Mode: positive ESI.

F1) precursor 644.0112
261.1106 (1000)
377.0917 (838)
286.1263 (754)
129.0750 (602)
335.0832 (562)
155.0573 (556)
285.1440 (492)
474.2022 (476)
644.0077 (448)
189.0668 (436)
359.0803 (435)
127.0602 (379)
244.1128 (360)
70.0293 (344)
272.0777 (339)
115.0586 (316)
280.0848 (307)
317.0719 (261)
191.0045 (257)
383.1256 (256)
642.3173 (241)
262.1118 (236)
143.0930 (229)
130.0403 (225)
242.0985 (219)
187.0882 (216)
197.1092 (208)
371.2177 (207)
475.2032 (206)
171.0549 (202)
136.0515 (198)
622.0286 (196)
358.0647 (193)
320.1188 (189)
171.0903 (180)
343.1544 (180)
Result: By mass alone: 143.0930 C5H11N4O+, 130.0403 C7H4N3+, 70.0293 C3H4NO+. Elutes at 1.8 min.

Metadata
Source given for the study: Skin microbe isolates
Acquired on: impact HD
Study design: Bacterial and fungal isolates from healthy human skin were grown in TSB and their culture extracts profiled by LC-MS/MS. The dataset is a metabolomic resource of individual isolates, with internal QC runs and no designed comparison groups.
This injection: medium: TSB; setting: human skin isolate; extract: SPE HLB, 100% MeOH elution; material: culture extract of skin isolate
Data set: Human Skin Microbiome Isolates
